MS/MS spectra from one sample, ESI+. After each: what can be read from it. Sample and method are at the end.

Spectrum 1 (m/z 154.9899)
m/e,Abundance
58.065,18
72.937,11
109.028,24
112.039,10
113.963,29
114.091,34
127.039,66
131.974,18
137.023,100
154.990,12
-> Reads as iron adduct ion (FeC4H7N2O+). This scan alone may not settle the call. Estimated probability 0.91. It comes off at 382 s.

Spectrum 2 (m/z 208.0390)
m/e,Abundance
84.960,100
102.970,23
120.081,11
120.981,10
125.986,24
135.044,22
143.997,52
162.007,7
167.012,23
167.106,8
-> Reads as calcium adduct ion (CaC7H10N3O2+). Estimated probability 0.63. It comes off at 383 s.

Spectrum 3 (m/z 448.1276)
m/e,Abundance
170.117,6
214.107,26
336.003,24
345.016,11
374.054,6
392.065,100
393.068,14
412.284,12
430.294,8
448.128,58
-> Candidate ion formulas, none certain: C18H28NO8P2+ (score 0.34, explains 74%). Precursor loses C4H8 to 392.065. By mass alone: 170.117 C9H16NO2+. It comes off at 385 s.

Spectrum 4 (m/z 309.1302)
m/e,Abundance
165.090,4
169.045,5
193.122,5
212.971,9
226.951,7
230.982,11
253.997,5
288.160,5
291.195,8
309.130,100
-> Ion formula probably C14H22NaO6+. This scan alone may not settle the call. It comes off at 387 s.

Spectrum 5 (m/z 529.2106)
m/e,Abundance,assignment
119.085,100,C9H11+
288.051,8,
341.091,22,C21H13N2O3+
410.139,9,C26H20NO4+
412.157,44,C29H20N2O+•
426.133,13,C27H19N2NaO2+•
444.145,9,
458.160,40,
471.169,9,
483.205,15,C31H28N2NaO2+
-> Tentatively Asperphenamate, O=C(NC(COC(=O)C(Cc1ccccc1)NC(=O)c1ccccc1)Cc1ccccc1)c1ccccc1 (C32H30N2O4, [M+Na]+). This scan alone may not settle the call. Estimated probability 0.57. It comes off at 388 s.
Possible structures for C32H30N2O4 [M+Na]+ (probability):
- Asperphenamate, O=C(NC(COC(=O)C(Cc1ccccc1)NC(=O)c1ccccc1)Cc1ccccc1)c1ccccc1: 57%
- other: 43%

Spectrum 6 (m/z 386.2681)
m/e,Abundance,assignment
170.117,49,C9H16NO2+
173.132,31,C13H17+
175.148,12,C13H19+
191.179,18,C14H23+
196.096,9,C10H14NO3+
196.133,27,C11H18NO2+
214.107,100,
368.258,57,C24H34NO2+
369.261,9,
386.268,96,C24H36NO3+ precursor
-> Ion C24H36NO3+, likely [M+H]+ of C24H35NO3; structure open. Estimated probability 0.92. It comes off at 389 s.

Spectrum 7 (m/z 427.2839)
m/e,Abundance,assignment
161.132,10,C12H17+
167.079,21,
214.107,46,
267.174,85,C19H23O+
268.178,10,
351.231,11,C24H31O2+
367.262,11,C25H35O2+
409.272,28,C27H37O3+
410.271,14,
427.285,100,C27H39O4+ precursor
-> Ion C27H39O4+, likely [M+H]+ of C27H38O4; structure open. Class: Steroids and steroid derivatives. Estimated probability 0.82. It comes off at 389 s.

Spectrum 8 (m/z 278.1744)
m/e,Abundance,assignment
67.054,42,C5H7+
81.070,63,C6H9+
95.085,63,C7H11+
109.101,25,C8H13+
123.117,16,C9H15+
140.034,15,C6H6NO3+
235.169,14,C15H23O2+
236.172,100,
237.175,18,
278.174,95,C16H24NO3+ precursor
-> Ion C16H24NO3+, likely [M+H]+ of C16H23NO3; structure open. Estimated probability 0.93. It comes off at 391 s.
Possible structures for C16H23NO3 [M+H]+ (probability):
- Cordypyridone B, C=CC1(C)CC(C)CC(C)C1c1c(O)ccn(O)c1=O: 11%
- C=CCC1CC(C)CC(C)C1c1c(O)ccn(O)c1=O: 4%
- CC1CC(C)C2c3c(ccn(O)c3=O)OC(C)C2(C)C1: 3%
- other: 82%

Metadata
Instrument: Q Exactive
Study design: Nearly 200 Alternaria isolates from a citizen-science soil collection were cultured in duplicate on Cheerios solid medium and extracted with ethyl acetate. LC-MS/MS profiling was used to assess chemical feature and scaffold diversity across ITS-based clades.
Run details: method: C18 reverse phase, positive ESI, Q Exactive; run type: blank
Study: Chemical and Genetic Fungal Diversity
